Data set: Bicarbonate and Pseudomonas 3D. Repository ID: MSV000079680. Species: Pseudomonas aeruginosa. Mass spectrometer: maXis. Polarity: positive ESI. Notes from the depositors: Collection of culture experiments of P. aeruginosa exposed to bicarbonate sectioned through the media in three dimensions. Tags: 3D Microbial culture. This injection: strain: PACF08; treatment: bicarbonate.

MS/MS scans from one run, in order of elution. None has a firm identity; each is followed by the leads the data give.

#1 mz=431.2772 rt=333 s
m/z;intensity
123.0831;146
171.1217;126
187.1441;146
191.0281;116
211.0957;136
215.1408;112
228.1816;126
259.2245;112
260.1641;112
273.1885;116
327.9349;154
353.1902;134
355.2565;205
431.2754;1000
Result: The ion is C24H40NaO5+. Another ion of the same compound would help confirm this. Some main peaks are unassigned, so the spectrum may be mixed.

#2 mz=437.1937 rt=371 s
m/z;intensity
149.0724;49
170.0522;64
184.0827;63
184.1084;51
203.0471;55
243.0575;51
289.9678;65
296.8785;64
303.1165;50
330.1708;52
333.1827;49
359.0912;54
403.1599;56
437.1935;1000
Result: Ion formula probably C24H30NaO6+. This scan alone may not settle the call.

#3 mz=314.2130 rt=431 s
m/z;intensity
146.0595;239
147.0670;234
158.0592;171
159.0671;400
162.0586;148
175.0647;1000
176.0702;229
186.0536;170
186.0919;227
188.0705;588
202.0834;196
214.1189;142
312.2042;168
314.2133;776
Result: Ion formula probably C20H28NO2+.

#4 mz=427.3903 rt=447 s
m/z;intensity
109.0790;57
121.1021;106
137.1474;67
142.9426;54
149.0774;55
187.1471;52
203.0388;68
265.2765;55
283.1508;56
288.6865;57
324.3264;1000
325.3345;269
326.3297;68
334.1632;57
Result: Ion formula probably C25H51N2O3+. Estimated probability 0.57.
Chance of each structure for C25H50N2O3 [M+H]+: 34% carboxymethyl-dimethyl-[3-(octadecanoylamino)propyl]azanium, CCCCCCCCCCCCCCCCCC(=O)NCCC[N+](C)(C)CC(=O)[O-]; 3% CC(C)CCCCCCCCCCCCCCC(=O)NCCC[N+](C)(C)CC(=O)[O-]; 63% something else
Peak assignments: 324.3264: C21H42NO+; 187.1471: C14H19+; 121.1021: C9H13+

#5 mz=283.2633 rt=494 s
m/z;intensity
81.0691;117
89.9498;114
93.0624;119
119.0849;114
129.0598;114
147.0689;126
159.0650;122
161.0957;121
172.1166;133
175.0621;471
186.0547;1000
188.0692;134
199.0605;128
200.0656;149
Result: Ion formula probably C18H35O2+. Some main peaks are unassigned, so the spectrum may be mixed.

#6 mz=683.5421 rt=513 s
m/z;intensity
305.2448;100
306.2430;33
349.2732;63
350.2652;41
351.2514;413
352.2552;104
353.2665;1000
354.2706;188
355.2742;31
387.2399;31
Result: The ion is C38H76NaO8+. This scan alone may not settle the call. Estimated probability 0.93.

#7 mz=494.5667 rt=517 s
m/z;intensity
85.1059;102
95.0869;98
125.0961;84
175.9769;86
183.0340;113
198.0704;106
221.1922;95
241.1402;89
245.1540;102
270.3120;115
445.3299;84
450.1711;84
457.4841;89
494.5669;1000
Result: Ion formula probably C34H72N+. This scan alone may not settle the call.

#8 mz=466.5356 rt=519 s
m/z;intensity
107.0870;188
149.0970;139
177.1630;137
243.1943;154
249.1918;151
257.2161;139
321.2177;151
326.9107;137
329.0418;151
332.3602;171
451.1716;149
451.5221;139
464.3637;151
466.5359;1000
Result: Ion formula probably C32H68N+. Some main peaks are unassigned, so the spectrum may be mixed.

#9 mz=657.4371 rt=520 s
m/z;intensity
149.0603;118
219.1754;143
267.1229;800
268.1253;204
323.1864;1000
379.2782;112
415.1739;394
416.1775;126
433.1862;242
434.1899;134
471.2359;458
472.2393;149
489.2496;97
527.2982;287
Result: Tentatively CC(C)(C)c1cc(CCC(=O)OCC(CO)(CO)COC(=O)CCc2cc(C(C)(C)C)c(O)c(C(C)(C)C)c2)cc(C(C)(C)C)c1O (C39H60O8, [M+H]+). Likely class: Benzene and substituted derivatives. Estimated probability 0.61.
Chance of each structure for C39H60O8 [M+H]+: 61% CC(C)(C)c1cc(CCC(=O)OCC(CO)(CO)COC(=O)CCc2cc(C(C)(C)C)c(O)c(C(C)(C)C)c2)cc(C(C)(C)C)c1O; 7% CC(C)(C)c1cc(CCC(=O)OCC(C)(COC(=O)CCc2cc(C(C)(C)C)c(O)c(C(C)(C)C)c2)C(O)O)cc(C(C)(C)C)c1O; 32% something else
Peak assignments: 527.2982: C31H43O7+; 489.2496: C27H37O8+; 471.2359: C27H35O7+; 434.1899: C23H30O8+•; 433.1862: C23H29O8+; 415.1739: C23H27O7+; 323.1864: C18H27O5+; 267.1229: C14H19O5+; 219.1754: C15H23O+; 149.0603: C9H9O2+

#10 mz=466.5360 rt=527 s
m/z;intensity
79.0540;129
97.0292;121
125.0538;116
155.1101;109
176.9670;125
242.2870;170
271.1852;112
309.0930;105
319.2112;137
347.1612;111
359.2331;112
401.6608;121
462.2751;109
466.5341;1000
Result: Ion formula probably C32H68N+. This scan alone may not settle the call. Some main peaks are unassigned, so the spectrum may be mixed.

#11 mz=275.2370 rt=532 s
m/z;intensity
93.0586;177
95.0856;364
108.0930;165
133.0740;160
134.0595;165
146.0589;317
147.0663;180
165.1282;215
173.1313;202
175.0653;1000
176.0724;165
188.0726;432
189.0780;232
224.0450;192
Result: Ion formula probably C19H31O+. Some main peaks are unassigned, so the spectrum may be mixed.

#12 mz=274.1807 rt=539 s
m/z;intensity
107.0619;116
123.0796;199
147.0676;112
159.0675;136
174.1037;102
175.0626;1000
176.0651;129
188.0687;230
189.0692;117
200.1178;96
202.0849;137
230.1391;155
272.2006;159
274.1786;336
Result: Likely formula C17H23NO2 ([M+H]+, ion C17H24NO2+). Estimated probability 0.84.
Chance of each structure for C17H23NO2 [M+H]+: 8% 3-hydroxy-2-octyl-1H-quinolin-4-one, CCCCCCCCc1nc2ccccc2c(O)c1O (in silico); 7% 1-hydroxy-2-octylquinolin-4-one, CCCCCCCCc1cc(=O)c2ccccc2n1O; 85% something else
Peak assignments: 274.1786: C17H24NO2+ precursor; 202.0849: C12H12NO2+; 175.0626: C10H9NO2+•; 174.1037: C12H14O+•; 159.0675: C10H9NO+•; 147.0676: C9H9NO+•; 123.0796: C8H11O+

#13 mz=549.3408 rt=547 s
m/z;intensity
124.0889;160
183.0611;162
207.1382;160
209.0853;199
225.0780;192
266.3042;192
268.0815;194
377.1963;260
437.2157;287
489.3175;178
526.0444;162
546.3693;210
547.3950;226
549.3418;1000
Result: Ion formula probably C29H50NaO8+. This scan alone may not settle the call.

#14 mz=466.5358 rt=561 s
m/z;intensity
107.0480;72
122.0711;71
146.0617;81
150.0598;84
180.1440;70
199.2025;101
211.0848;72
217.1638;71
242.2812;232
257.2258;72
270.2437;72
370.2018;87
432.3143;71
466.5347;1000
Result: Ion formula probably C32H68N+.

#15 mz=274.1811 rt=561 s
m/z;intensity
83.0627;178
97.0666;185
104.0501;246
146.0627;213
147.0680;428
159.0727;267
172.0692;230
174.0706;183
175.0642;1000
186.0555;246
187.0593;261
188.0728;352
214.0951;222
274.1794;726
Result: Likely formula C17H23NO2 ([M+H]+, ion C17H24NO2+). Some main peaks are unassigned, so the spectrum may be mixed.
